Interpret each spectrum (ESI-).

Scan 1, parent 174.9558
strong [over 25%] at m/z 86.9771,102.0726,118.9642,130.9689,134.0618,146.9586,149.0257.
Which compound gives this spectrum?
Reads as inorganic or metal-containing ion. Retention 5.0 min. CE 15.

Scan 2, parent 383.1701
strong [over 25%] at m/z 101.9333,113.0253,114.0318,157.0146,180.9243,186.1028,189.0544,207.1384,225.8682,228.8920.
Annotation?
Tentative composition C19H27O8-. A better scan would help confirm this. Some main peaks are unassigned, so the spectrum may be mixed. Retention 5.0 min. CE 15.

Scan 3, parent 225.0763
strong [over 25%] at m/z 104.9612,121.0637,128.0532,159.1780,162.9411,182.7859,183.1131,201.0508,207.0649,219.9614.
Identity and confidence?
Tentative composition C11H13O5-. A better scan would help confirm this. Some main peaks are unassigned, so the spectrum may be mixed. Retention 5.0 min. CE 15.

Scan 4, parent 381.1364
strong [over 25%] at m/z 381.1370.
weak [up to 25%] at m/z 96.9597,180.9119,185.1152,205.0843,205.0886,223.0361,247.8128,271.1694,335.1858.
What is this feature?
No confident match or formula. Retention 5.0 min. CE 15.

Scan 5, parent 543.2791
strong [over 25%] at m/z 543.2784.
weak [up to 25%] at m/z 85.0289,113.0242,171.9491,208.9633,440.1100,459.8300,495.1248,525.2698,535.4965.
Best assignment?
Tentative composition C27H43O11-. Retention 5.0 min. CE 15.

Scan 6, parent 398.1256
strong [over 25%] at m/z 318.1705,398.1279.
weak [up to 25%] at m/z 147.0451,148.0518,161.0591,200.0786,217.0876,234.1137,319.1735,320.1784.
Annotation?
Mass differences fit SO3 to 318.1705. Retention 5.0 min. CE 15.

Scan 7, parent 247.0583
strong [over 25%] at m/z 93.0333,175.0364 [C8H8NaO3- loss of C3H4O2],176.0445.
weak [up to 25%] at m/z 91.0539,116.0377,152.9195,168.0735,193.0520 [C10H9O4- loss of CH3NaO],202.0828,247.0566 [precursor].
Best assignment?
Tentative composition C11H12NaO5-. This ion alone may not settle the call. Retention 5.0 min. CE 15.

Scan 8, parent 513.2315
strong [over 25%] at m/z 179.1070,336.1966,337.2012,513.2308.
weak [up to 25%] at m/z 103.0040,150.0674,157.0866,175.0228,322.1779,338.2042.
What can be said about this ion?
Mass differences fit C6H8O6 to 337.2012. Retention 5.1 min. CE 15.

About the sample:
Mass spectrometer: Waters SYNAPT G2-S
